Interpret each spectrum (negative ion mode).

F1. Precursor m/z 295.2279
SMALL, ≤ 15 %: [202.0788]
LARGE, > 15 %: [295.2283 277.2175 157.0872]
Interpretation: A weak lead: FA 18:2;O, C18H32O3, [M-H]-.
Assigned peaks: 295.2283 C18H31O3- precursor; 277.2175 C18H29O2- (loss of H2O); 157.0872 C8H13O3-

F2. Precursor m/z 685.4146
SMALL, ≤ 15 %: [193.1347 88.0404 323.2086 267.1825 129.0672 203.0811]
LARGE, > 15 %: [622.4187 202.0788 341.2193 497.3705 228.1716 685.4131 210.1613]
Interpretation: By mass alone: 129.0672 C5H9N2O2-, 88.0404 C3H6NO2-.

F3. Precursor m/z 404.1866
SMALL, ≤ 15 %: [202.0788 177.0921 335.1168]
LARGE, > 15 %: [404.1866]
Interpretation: Likely formula C25H27NO4 ([M-H]-, ion C25H26NO4-).
Assigned peaks: 404.1866 C25H26NO4- precursor; 335.1168 C20H17NO4-•; 177.0921 C11H13O2-

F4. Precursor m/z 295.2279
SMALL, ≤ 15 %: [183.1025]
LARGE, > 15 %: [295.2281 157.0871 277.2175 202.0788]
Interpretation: Probably FA 18:2;O, C18H32O3, as [M-H]-.
Assigned peaks: 295.2281 C18H31O3- precursor; 277.2175 C18H29O2- (loss of H2O); 183.1025 C10H15O3-; 157.0871 C8H13O3-

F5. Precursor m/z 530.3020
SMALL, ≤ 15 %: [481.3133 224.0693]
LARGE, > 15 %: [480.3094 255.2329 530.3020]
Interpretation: Probably LPC 16:0, C24H50NO7P, as [M+Cl]-.
Assigned peaks: 530.3020 C24H50ClNO7P- precursor; 255.2329 C16H31O2-

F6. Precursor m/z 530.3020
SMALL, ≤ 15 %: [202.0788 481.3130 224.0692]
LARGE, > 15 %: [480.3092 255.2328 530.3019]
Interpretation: Probably LPC 16:0, C24H50NO7P, as [M+Cl]-.
Assigned peaks: 530.3019 C24H50ClNO7P- precursor; 255.2328 C16H31O2-

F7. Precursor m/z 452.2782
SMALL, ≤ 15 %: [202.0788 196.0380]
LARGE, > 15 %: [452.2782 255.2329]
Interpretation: A weak lead: LPE 16:0, C21H44NO7P, [M-H]-.
Assigned peaks: 452.2782 C21H43NO7P- precursor; 255.2329 C16H31O2-; 196.0380 C5H11NO5P-

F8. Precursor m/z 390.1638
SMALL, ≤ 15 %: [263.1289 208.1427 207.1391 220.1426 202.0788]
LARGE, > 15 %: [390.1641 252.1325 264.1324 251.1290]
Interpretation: The ion is C21H25O7-. What was isolated is the M+1 isotope of that ion.

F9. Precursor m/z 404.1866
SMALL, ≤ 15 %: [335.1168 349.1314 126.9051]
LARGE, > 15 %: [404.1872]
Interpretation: Tentative composition C25H26NO4-.
Assigned peaks: 404.1872 C25H26NO4- precursor; 349.1314 C21H19NO4-•; 335.1168 C20H17NO4-•

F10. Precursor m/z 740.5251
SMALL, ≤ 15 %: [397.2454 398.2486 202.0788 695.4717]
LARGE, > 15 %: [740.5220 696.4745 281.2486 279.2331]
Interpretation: Likely formula C41H76NO8P ([M-H]-, ion C41H75NO8P-). Likely class: Glycerophospholipids. This scan alone may not settle the call.
Assigned peaks: 740.5220 C41H75NO8P- precursor; 696.4745 C39H69O8P-•; 398.2486 C28H32NO-; 281.2486 C18H33O2-; 279.2331 C18H31O2-

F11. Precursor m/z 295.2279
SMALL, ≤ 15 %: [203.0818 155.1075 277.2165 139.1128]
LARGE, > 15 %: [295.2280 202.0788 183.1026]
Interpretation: The ion is C18H31O3-.

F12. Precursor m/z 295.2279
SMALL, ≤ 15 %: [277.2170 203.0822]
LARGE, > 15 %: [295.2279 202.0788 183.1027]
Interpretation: The ion is C18H31O3-. Likely class: Fatty Acyls.
Assigned peaks: 295.2279 C18H31O3- precursor; 277.2170 C18H29O2- (loss of H2O); 183.1027 C10H15O3-

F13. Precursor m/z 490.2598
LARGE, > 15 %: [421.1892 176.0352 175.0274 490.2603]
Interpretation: Likely formula C30H37NO5 ([M-H]-, ion C30H36NO5-). This scan alone may not settle the call.
Assigned peaks: 490.2603 C30H36NO5- precursor; 421.1892 C25H27NO5-•; 176.0352 C9H6NO3-; 175.0274 C9H5NO3-•

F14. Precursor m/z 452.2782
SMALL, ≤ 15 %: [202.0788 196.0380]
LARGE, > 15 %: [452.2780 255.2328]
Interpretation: A weak lead: LPE 16:0, C21H44NO7P, [M-H]-.
Assigned peaks: 452.2780 C21H43NO7P- precursor; 255.2328 C16H31O2-; 196.0380 C5H11NO5P-

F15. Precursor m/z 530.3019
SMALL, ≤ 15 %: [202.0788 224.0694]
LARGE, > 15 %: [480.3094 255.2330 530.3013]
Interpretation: Probably LPC 16:0, C24H50NO7P, as [M+Cl]-.
Assigned peaks: 530.3013 C24H50ClNO7P- precursor; 255.2330 C16H31O2-

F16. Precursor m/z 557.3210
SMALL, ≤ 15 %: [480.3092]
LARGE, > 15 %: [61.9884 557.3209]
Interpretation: The ion is C26H52ClNO7P-. Likely class: Glycerophospholipids. What was isolated is the M+1 isotope of that ion.

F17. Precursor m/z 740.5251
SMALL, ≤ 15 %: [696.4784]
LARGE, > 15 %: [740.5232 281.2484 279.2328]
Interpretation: Likely formula C41H76NO8P ([M-H]-, ion C41H75NO8P-). Likely class: Glycerophospholipids. This scan alone may not settle the call.
Assigned peaks: 740.5232 C41H75NO8P- precursor; 281.2484 C18H33O2-; 279.2328 C18H31O2-

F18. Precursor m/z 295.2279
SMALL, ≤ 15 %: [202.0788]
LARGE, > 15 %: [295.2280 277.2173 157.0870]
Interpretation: A weak lead: FA 18:2;O, C18H32O3, [M-H]-.
Assigned peaks: 295.2280 C18H31O3- precursor; 277.2173 C18H29O2- (loss of H2O); 157.0870 C8H13O3-

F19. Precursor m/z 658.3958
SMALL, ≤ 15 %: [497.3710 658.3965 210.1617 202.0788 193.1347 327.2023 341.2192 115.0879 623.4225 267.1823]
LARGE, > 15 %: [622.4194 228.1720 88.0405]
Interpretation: Likely formula C32H57N5O7 ([M+Cl]-, ion C32H57ClN5O7-). Likely class: Peptidomimetics.
Chance of each structure for C32H57N5O7 [M+Cl]-: emericellamide F, CCCCCCCCC(C)C1CC(=O)NCC(=O)NC(C(C)C)C(=O)NC(CC(C)C)C(=O)NC(C)C(=O)NC(C)C(=O)O1 (9%); emericellamide E, CCCCCCCCCC1OC(=O)C(C)NC(=O)C(C)NC(=O)C(CC(C)C)NC(=O)C(C(C)C)NC(=O)CNC(=O)C1C (8%); something else (83%)
Assigned peaks: 658.3965 C32H57ClN5O7- precursor; 622.4194 C32H56N5O7- (loss of HCl); 497.3710 C26H49N4O5-; 341.2192 C16H29N4O4-; 228.1720 C11H22N3O2-; 210.1617 C11H20N3O-; 193.1347 C11H17N2O-; 115.0879 C5H11N2O-; 88.0405 C3H6NO2-

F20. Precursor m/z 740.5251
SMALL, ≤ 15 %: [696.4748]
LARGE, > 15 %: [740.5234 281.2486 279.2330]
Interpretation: Likely formula C41H76NO8P ([M-H]-, ion C41H75NO8P-). Likely class: Glycerophospholipids. This scan alone may not settle the call.
Assigned peaks: 740.5234 C41H75NO8P- precursor; 696.4748 C39H69O8P-•; 281.2486 C18H33O2-; 279.2330 C18H31O2-

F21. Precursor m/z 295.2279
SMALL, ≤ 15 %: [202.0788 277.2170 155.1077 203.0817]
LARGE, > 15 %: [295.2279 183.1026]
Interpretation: Likely formula C18H32O3 ([M-H]-, ion C18H31O3-). Likely class: Fatty Acyls.
Assigned peaks: 295.2279 C18H31O3- precursor; 277.2170 C18H29O2- (loss of H2O); 183.1026 C10H15O3-; 155.1077 C9H15O2-

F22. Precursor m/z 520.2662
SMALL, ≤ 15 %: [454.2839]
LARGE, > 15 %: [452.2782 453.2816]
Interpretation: A weak lead: LPE 16:0, C21H44NO7P, [M-H+HCOONa]-. This ion alone may not settle the call.
Assigned peaks: 452.2782 C21H43NO7P- (loss of CHNaO2)

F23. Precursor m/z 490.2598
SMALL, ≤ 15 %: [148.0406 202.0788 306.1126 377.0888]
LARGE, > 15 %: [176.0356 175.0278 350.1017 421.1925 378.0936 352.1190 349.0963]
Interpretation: Likely formula C30H37NO5 ([M-H]-, ion C30H36NO5-). This scan alone may not settle the call.
Assigned peaks: 352.1190 C20H18NO5-; 349.0963 C20H15NO5-•; 176.0356 C9H6NO3-; 175.0278 C9H5NO3-•; 148.0406 C8H6NO2-

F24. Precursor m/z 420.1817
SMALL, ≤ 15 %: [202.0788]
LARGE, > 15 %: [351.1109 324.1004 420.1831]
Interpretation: Tentative composition C25H26NO5-.
Assigned peaks: 420.1831 C25H26NO5- precursor; 351.1109 C20H17NO5-•; 324.1004 C19H16O5-•

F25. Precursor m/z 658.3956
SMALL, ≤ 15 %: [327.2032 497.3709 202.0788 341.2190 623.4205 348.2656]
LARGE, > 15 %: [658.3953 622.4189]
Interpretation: Likely formula C32H57N5O7 ([M+Cl]-, ion C32H57ClN5O7-). Likely class: Peptidomimetics.
Chance of each structure for C32H57N5O7 [M+Cl]-: emericellamide F, CCCCCCCCC(C)C1CC(=O)NCC(=O)NC(C(C)C)C(=O)NC(CC(C)C)C(=O)NC(C)C(=O)NC(C)C(=O)O1 (9%); emericellamide E, CCCCCCCCCC1OC(=O)C(C)NC(=O)C(C)NC(=O)C(CC(C)C)NC(=O)C(C(C)C)NC(=O)CNC(=O)C1C (8%); something else (83%)
Assigned peaks: 658.3953 C32H57ClN5O7- precursor; 622.4189 C32H56N5O7- (loss of HCl); 497.3709 C26H49N4O5-; 348.2656 C20H34N3O2-; 341.2190 C16H29N4O4-; 327.2032 C15H27N4O4-

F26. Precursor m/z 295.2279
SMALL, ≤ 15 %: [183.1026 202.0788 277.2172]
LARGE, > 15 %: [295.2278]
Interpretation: Likely formula C18H32O3 ([M-H]-, ion C18H31O3-). Likely class: Fatty Acyls.
Assigned peaks: 295.2278 C18H31O3- precursor; 277.2172 C18H29O2- (loss of H2O); 183.1026 C10H15O3-

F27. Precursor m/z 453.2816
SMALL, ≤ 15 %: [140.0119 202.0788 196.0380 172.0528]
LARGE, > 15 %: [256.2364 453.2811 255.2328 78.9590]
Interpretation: The ion is C21H43NO7P-. What was isolated is the M+1 isotope of that ion.

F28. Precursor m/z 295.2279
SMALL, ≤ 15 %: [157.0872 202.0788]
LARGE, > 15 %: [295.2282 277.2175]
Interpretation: A weak lead: FA 18:2;O, C18H32O3, [M-H]-.
Assigned peaks: 295.2282 C18H31O3- precursor; 277.2175 C18H29O2- (loss of H2O); 157.0872 C8H13O3-

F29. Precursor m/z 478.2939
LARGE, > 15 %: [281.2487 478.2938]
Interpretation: Likely formula C23H46NO7P ([M-H]-, ion C23H45NO7P-). Likely class: Glycerophospholipids.
Assigned peaks: 478.2938 C23H45NO7P- precursor; 281.2487 C18H33O2-
